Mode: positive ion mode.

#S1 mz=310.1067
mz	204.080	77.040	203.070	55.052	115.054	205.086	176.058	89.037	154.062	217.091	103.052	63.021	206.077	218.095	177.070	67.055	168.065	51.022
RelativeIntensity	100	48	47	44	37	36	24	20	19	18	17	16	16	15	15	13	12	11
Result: Fragments with one fitting formula: 115.054 C9H7+, 67.055 C5H7+, 55.052 C4H7+. Formula: undetermined. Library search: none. Retention time: 1.6 min.

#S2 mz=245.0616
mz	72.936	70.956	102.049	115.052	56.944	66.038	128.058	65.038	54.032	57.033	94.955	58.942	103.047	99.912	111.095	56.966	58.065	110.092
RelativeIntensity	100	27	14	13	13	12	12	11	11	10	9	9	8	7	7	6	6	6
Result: Fragments with one fitting formula: 58.065 C3H8N+, 57.033 C3H5O+. Formula: undetermined. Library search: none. Retention time: 0.5 min.

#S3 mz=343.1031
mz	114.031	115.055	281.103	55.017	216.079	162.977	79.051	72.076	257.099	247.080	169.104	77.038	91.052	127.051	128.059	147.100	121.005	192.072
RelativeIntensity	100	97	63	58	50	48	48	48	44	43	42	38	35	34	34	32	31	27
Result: Fragments with one fitting formula: 55.017 C3H3O+. Formula: undetermined. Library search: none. Retention time: 1.6 min.

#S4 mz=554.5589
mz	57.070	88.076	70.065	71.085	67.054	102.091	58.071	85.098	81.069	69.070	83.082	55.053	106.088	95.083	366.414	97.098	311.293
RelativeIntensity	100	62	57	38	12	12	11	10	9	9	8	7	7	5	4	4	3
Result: Fragments with one fitting formula: 88.076 C4H10NO+, 71.085 C5H11+, 70.065 C4H8N+, 69.070 C5H9+, 67.054 C5H7+, 57.070 C4H9+, 55.053 C4H7+. Often a marker: 70.065 (proline immonium); isomers are possible. Formula: undetermined. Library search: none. Retention time: 3.2 min.

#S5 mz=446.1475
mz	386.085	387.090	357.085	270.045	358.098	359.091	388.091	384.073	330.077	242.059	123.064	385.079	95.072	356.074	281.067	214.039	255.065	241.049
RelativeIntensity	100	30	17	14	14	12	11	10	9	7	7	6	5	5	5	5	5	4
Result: Tentative formulas, best first: C21H25N3O6P+ (88% of fragment height). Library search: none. Retention time: 1.5 min.

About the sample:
Species: Antarctic bacteria
Instrument: Agilent QTOF
Study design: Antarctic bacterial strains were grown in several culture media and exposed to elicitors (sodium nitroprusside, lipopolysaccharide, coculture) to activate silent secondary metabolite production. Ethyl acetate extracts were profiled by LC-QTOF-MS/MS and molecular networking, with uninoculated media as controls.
Medium: CGA
Dataset: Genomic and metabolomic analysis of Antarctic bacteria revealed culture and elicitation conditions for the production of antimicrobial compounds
